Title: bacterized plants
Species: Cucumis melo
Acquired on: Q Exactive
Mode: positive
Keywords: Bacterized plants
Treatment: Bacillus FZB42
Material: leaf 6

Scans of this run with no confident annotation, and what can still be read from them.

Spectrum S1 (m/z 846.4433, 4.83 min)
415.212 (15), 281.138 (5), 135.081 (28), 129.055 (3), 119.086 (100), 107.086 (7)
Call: Low-mass fragments fit 135.081 C9H11O+, 119.086 C9H11+, 107.086 C8H11+. No formula scored well. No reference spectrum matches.

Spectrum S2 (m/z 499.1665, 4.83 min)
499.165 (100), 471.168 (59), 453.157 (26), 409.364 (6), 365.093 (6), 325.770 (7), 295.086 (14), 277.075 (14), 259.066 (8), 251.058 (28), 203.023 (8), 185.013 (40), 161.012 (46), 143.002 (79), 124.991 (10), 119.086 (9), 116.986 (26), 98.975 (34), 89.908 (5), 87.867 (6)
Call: Low-mass fragments fit 119.086 C9H11+. Ranked ion formulas (unconfirmed): C24H27N4O6S+ 0.08. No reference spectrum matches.

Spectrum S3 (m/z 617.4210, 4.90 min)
617.420 (97, C40H57O5+ (precursor)), 525.359 (100, C33H49O5+ (C7H8 lost)), 233.154 (24, C15H21O2+), 221.154 (74, C14H21O2+), 221.134 (9, C17H17+), 209.133 (10, C16H17+), 207.138 (8, C13H19O2+), 203.143 (10, C14H19O+), 197.133 (19, C15H17+), 181.123 (23, C11H17O2+), 173.133 (18, C13H17+), 171.117 (24, C13H15+), 169.101 (18, C13H13+), 167.107 (21, C10H15O2+), 165.091 (42, C10H13O2+), 163.112 (23, C11H15O+), 159.117 (19, C12H15+), 157.102 (24, C12H13+), 151.076 (19, C9H11O2+), 147.117 (8, C11H15+), 147.081 (8, C10H11O+), 145.101 (40, C11H13+), 143.086 (11, C11H11+), 137.096 (11, C9H13O+), 133.101 (20, C10H13+), 131.086 (10, C10H11+), 123.081 (22, C8H11O+), 121.101 (28, C9H13+), 119.086 (32, C9H11+), 109.102 (16, C8H13+), 107.086 (30, C8H11+), 105.070 (33, C8H9+), 95.086 (21, C7H11+), 93.070 (16, C7H9+), 83.086 (39, C6H11+), 81.070 (24, C6H9+)
Call: Likely formula C40H56O5 ([M+H]+, ion C40H57O5+).

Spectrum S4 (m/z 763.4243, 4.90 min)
763.424 (100, C39H64NaO13+ (precursor)), 667.397 (2), 574.493 (6), 535.288 (18), 469.206 (16), 443.777 (1), 377.022 (1), 243.084 (2, C9H16NaO6+), 202.823 (1), 157.102 (1, C12H13+), 119.085 (1, C9H11+), 109.101 (1, C8H13+), 105.070 (2, C8H9+), 95.085 (2, C7H11+), 93.070 (3, C7H9+), 85.029 (2, C4H5O2+), 79.054 (2, C6H7+)
Call: Tentative composition C39H64NaO13+.

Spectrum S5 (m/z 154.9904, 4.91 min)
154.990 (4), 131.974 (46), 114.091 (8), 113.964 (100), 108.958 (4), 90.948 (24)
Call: Likely inorganic or metal-containing ion.

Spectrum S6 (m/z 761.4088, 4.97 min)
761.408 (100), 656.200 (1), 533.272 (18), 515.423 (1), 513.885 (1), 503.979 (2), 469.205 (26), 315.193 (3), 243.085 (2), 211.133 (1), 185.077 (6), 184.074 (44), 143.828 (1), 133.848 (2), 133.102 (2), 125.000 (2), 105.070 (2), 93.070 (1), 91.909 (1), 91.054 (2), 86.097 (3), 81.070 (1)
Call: Low-mass fragments fit 105.070 C8H9+, 86.097 C5H12N+. No formula scored well. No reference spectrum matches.

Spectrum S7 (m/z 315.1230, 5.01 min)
299.061 (5), 256.191 (10), 227.022 (3), 225.043 (13), 223.064 (9), 200.128 (14), 182.118 (24), 164.107 (8), 155.107 (7), 149.060 (100, C9H9O2+ (*CCOC(=O)c1ccccc1)), 137.096 (4, C9H13O+ (C9H6O4 lost)), 136.112 (12), 105.034 (23, C7H5O+ benzoyl)
Call: [M+H]+ of C18H18O5, probably Diethylene glycol dibenzoate, O=C(OCCOCCOC(=O)c1ccccc1)c1ccccc1.
Ranked candidates for C18H18O5 [M+H]+: Diethylene glycol dibenzoate, O=C(OCCOCCOC(=O)c1ccccc1)c1ccccc1 83%; other 17%

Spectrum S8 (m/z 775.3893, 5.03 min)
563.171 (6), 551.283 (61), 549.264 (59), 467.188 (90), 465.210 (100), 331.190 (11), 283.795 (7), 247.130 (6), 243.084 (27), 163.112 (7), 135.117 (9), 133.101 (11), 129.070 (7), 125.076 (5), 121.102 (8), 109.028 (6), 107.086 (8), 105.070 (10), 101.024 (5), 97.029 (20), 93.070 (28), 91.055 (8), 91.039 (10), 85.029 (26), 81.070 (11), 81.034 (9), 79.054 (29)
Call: Low-mass fragments fit 135.117 C10H15+, 133.101 C10H13+, 129.070 C10H9+, 121.102 C9H13+, 107.086 C8H11+, 105.070 C8H9+, 97.029 C5H5O2+, 93.070 C7H9+, 91.055 C7H7+, 91.039 C3H7O3+, 85.029 C4H5O2+, 81.070 C6H9+, 81.034 C5H5O+, 79.054 C6H7+. No formula scored well. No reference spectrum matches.

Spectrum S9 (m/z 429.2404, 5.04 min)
261.221 (19, C18H29O+ (C4H9O5P lost)), 243.211 (6, C18H27+ (C4H11O6P lost)), 173.133 (4, C13H17+), 169.026 (100, C4H10O5P+), 163.148 (3), 159.117 (4), 149.133 (5, C11H17+), 145.101 (4), 135.117 (6, C10H15+), 121.101 (6, C9H13+), 119.085 (3), 113.000 (69, CH6O4P+), 107.085 (5, C8H11+), 95.086 (5, C7H11+), 93.070 (7, C7H9+), 81.070 (5, C6H9+)
Call: Tentative composition C22H38O6P+. This ion alone may not settle the call.

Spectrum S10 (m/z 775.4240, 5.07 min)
775.423 (100, C40H64NaO13+ (precursor)), 757.379 (1), 745.927 (1), 677.347 (1), 652.389 (1), 614.444 (1), 551.283 (15), 467.188 (2, C21H32NaO10+), 465.209 (22, C22H34NaO9+), 453.212 (1, C23H33O9+), 333.204 (3, C18H30NaO4+), 247.131 (1), 243.084 (2, C9H16NaO6+), 171.117 (3, C13H15+), 163.112 (1, C11H15O+), 147.117 (3, C11H15+), 145.100 (1), 137.059 (1, C8H9O2+), 135.117 (1, C10H15+), 133.101 (1, C10H13+), 123.081 (1, C8H11O+), 109.028 (1), 107.085 (1, C8H11+), 105.070 (1, C8H9+), 101.024 (1, C4H5O3+), 97.029 (1, C5H5O2+), 95.086 (1, C7H11+), 93.070 (4, C7H9+), 91.055 (2, C7H7+), 91.039 (1, C3H7O3+), 85.029 (4, C4H5O2+), 81.070 (4, C6H9+), 81.034 (1, C5H5O+), 79.055 (2, C6H7+)
Call: Tentative composition C40H64NaO13+.

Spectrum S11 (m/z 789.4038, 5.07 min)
789.404 (100, C40H62NaO14+ (precursor)), 549.268 (14), 481.572 (3), 481.204 (20, C22H34NaO10+), 471.189 (2), 309.737 (2), 243.084 (3, C9H16NaO6+), 185.079 (2, C7H14NaO4+), 184.074 (5, C9H12O4+•), 141.050 (2)
Call: Tentative composition C40H62NaO14+.

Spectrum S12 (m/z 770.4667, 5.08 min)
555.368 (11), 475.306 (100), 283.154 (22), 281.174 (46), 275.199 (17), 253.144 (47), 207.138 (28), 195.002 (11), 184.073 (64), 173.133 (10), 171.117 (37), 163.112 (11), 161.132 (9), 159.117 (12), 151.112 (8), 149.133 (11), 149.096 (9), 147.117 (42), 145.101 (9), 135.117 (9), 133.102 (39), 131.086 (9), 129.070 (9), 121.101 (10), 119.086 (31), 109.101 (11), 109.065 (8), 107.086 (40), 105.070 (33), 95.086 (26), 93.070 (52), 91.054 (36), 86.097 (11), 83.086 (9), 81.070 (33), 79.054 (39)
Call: Low-mass fragments fit 173.133 C13H17+, 171.117 C13H15+, 163.112 C11H15O+, 161.132 C12H17+, 159.117 C12H15+, 151.112 C10H15O+, 149.133 C11H17+, 149.096 C10H13O+, 147.117 C11H15+, 145.101 C11H13+, 135.117 C10H15+, 133.102 C10H13+, 131.086 C10H11+, 129.070 C10H9+, 121.101 C9H13+, 119.086 C9H11+, 109.101 C8H13+, 109.065 C7H9O+, 107.086 C8H11+, 105.070 C8H9+, 95.086 C7H11+, 93.070 C7H9+, 91.054 C7H7+, 86.097 C5H12N+, 83.086 C6H11+, 81.070 C6H9+, 79.054 C6H7+. Commonly read as 91.054 (benzyl or tropylium), though other structures fit. No formula scored well. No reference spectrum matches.

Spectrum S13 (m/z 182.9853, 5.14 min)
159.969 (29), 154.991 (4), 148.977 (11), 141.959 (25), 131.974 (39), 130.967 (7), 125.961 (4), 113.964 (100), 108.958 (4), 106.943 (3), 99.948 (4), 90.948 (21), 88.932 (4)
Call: Likely inorganic or metal-containing ion.

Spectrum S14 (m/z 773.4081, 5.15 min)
773.409 (100, C40H62NaO13+ (precursor)), 611.356 (1), 549.267 (14, C27H42NaO10+), 533.273 (3), 481.204 (3, C22H34NaO10+), 465.275 (1), 465.210 (21, C22H34NaO9+), 331.188 (2, C18H28NaO4+), 315.193 (1, C18H28NaO3+), 291.195 (2, C18H27O3+), 247.131 (2, C13H20NaO3+), 243.085 (3, C9H16NaO6+), 223.133 (2, C13H19O3+), 184.073 (4, C9H12O4+•), 147.117 (2, C11H15+), 133.101 (1), 125.096 (2, C8H13O+), 119.086 (2, C9H11+), 107.086 (1, C8H11+), 105.070 (2, C8H9+), 101.023 (1), 97.029 (3, C5H5O2+), 95.086 (2, C7H11+), 95.049 (1, C6H7O+), 93.070 (2, C7H9+), 91.054 (2, C7H7+), 91.039 (1, C3H7O3+), 85.029 (2, C4H5O2+), 81.070 (3, C6H9+), 81.034 (1), 79.055 (2, C6H7+)
Call: Tentative composition C40H62NaO13+.

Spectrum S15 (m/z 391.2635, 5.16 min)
391.263 (100, C27H35O2+ (precursor)), 373.254 (19, C27H33O+ (H2O lost)), 350.065 (25), 335.202 (16, C23H27O2+ (C4H8 lost)), 249.164 (11, C19H21+ (C8H14O2 lost)), 221.133 (19, C17H17+ (C10H18O2 lost)), 209.133 (25, C16H17+ (C11H18O2 lost)), 207.117 (29, C16H15+ (C11H20O2 lost)), 197.133 (37, C15H17+ (C12H18O2 lost)), 195.117 (27, C15H15+ (C12H20O2 lost)), 183.116 (27, C14H15+), 181.101 (17, C14H13+), 173.133 (24, C13H17+), 171.117 (24, C13H15+), 169.101 (27, C13H13+), 161.096 (18, C11H13O+), 159.117 (18, C12H15+), 157.102 (39, C12H13+), 149.023 (52), 147.117 (20, C11H15+), 145.101 (58, C11H13+), 143.085 (34, C11H11+), 133.101 (25, C10H13+), 131.086 (27, C10H11+), 121.101 (30, C9H13+), 121.065 (23, C8H9O+), 119.086 (54, C9H11+), 109.101 (11, C8H13+), 107.086 (27, C8H11+), 105.070 (49, C8H9+), 95.085 (21, C7H11+), 95.049 (44, C6H7O+), 93.070 (39, C7H9+), 91.054 (11, C7H7+), 81.070 (38, C6H9+), 79.055 (19, C6H7+)
Call: Tentative composition C27H35O2+. A better scan would help confirm this.

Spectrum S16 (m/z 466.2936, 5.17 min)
337.274 (100, C21H37O3+ (CH8NO4P lost)), 263.237 (5, C18H31O+), 169.026 (25, C4H10O5P+), 133.101 (4), 123.117 (3), 121.101 (4), 113.000 (14, CH6O4P+), 109.101 (7, C8H13+), 107.086 (4), 97.101 (5, C7H13+), 95.086 (12, C7H11+), 93.070 (4, C7H9+), 83.086 (6, C6H11+), 81.070 (13, C6H9+)
Call: [M+NH4]+ of C22H41O7P; a weak lead is CCCCCC=CCC=CCCCCCCCC(=O)OCC(O)COP(=O)(O)OC or something close to it. Likely class: Glycerophospholipids.
Ranked candidates for C22H41O7P [M+NH4]+: CCCCCC=CCC=CCCCCCCCC(=O)OCC(O)COP(=O)(O)OC 52%; CCCCCC=CCC=CCCCCCCCC(=O)OC(CO)COP(=O)(O)OC (in silico) 4%; other 44%
